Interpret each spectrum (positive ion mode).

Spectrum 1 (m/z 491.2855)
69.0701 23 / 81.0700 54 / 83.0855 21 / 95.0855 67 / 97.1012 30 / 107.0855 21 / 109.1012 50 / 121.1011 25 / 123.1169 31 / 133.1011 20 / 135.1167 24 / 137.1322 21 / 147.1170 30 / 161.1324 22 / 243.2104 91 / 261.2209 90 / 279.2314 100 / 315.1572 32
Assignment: Low-mass fragments fit 161.1324 C12H17+, 147.1170 C11H15+, 137.1322 C10H17+, 135.1167 C10H15+, 133.1011 C10H13+, 123.1169 C9H15+, 121.1011 C9H13+, 109.1012 C8H13+, 107.0855 C8H11+, 97.1012 C7H13+, 95.0855 C7H11+, 83.0855 C6H11+, 81.0700 C6H9+, 69.0701 C5H9+. No formula scored well. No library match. Eluted at 4.2 min.

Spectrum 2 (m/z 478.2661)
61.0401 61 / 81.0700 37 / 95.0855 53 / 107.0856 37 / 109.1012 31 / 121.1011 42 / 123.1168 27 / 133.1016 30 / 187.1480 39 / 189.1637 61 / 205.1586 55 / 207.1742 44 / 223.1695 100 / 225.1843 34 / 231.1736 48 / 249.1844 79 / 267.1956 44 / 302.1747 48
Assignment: Low-mass fragments fit 133.1016 C10H13+, 123.1168 C9H15+, 121.1011 C9H13+, 109.1012 C8H13+, 107.0856 C8H11+, 95.0855 C7H11+, 81.0700 C6H9+. No formula scored well. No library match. Eluted at 4.2 min.

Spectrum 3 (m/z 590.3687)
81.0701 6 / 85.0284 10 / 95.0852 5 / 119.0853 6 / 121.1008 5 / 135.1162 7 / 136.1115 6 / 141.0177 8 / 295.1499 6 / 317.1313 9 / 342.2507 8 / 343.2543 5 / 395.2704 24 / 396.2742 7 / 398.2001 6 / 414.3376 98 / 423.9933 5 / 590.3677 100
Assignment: Best ion formula, uncertain: C33H52NO8+. Eluted at 4.2 min.
Annotated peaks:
- m/z 81.0701 C6H9+
- m/z 85.0284 C4H5O2+
- m/z 95.0852 C7H11+
- m/z 119.0853 C9H11+
- m/z 121.1008 C9H13+
- m/z 135.1162 C10H15+
- m/z 136.1115 C9H14N+
- m/z 141.0177 C6H5O4+
- m/z 317.1313 C25H17+
- m/z 414.3376 C27H44NO2+
- m/z 590.3677 C33H52NO8+ (precursor)

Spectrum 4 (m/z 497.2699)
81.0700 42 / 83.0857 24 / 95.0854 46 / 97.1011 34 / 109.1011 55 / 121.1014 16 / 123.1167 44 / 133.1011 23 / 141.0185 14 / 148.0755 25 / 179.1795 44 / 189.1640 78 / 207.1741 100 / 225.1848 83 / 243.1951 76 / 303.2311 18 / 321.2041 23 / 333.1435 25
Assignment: Low-mass fragments fit 141.0185 C6H5O4+, 133.1011 C10H13+, 123.1167 C9H15+, 121.1014 C9H13+, 109.1011 C8H13+, 97.1011 C7H13+, 95.0854 C7H11+, 83.0857 C6H11+, 81.0700 C6H9+. No formula scored well. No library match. Eluted at 4.2 min.

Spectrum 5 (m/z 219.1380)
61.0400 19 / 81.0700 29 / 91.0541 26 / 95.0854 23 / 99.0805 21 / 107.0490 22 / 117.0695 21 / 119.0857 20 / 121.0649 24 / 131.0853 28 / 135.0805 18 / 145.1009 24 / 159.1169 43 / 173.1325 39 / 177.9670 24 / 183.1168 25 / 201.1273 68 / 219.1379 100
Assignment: Precursor loses H2O to 201.1273, 2 H2O to 183.1168, CH2O2 to 173.1325, C2H4O2 to 159.1169. Low-mass fragments fit 173.1325 C13H17+, 159.1169 C12H15+, 145.1009 C11H13+, 135.0805 C9H11O+, 131.0853 C10H11+, 121.0649 C8H9O+, 119.0857 C9H11+, 117.0695 C9H9+, 107.0490 C7H7O+, 99.0805 C6H11O+, 95.0854 C7H11+, 91.0541 C7H7+, 81.0700 C6H9+. Commonly read as 91.0541 (benzyl or tropylium), though other structures fit. No formula scored well. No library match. Eluted at 4.2 min.

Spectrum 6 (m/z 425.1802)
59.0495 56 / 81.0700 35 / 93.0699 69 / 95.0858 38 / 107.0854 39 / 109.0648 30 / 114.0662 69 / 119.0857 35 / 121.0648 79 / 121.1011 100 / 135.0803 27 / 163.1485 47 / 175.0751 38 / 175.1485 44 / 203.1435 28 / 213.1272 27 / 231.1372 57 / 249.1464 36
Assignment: Best ion formula, uncertain: C21H29O9+. Eluted at 4.2 min.
Annotated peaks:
- m/z 59.0495 C3H7O+
- m/z 81.0700 C6H9+
- m/z 93.0699 C7H9+
- m/z 95.0858 C7H11+
- m/z 107.0854 C8H11+
- m/z 109.0648 C7H9O+
- m/z 119.0857 C9H11+
- m/z 121.0648 C8H9O+
- m/z 121.1011 C9H13+
- m/z 135.0803 C9H11O+
- m/z 163.1485 C12H19+
- m/z 175.0751 C11H11O2+
- m/z 175.1485 C13H19+
- m/z 203.1435 C14H19O+
- m/z 213.1272 C15H17O+
- m/z 231.1372 C15H19O2+

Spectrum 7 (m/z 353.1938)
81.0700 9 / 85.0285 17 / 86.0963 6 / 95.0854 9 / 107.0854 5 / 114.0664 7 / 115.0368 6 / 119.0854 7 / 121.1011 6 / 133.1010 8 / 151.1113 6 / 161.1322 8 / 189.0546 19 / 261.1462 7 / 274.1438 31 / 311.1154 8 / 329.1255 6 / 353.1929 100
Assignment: Low-mass fragments fit 161.1322 C12H17+, 133.1010 C10H13+, 121.1011 C9H13+, 119.0854 C9H11+, 107.0854 C8H11+, 95.0854 C7H11+, 86.0963 C5H12N+, 85.0285 C4H5O2+, 81.0700 C6H9+. Commonly read as 86.0963 (leucine or isoleucine immonium), though other structures fit. No formula scored well. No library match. Eluted at 4.2 min.

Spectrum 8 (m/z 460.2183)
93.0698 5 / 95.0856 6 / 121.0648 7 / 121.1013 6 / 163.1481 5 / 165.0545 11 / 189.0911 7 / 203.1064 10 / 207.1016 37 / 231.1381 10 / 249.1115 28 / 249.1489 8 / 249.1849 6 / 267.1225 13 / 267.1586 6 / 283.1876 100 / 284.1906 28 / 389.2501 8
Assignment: The ion is C21H34NO10+. This scan alone may not settle the call. Eluted at 4.2 min.

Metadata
Sample origin: Homo sapiens
Acquired on: Q Exactive
Run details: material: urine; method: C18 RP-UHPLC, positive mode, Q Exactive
Dataset: IIN - Seed Urine Data
Keywords: Urine, Diabetes, Human
Repository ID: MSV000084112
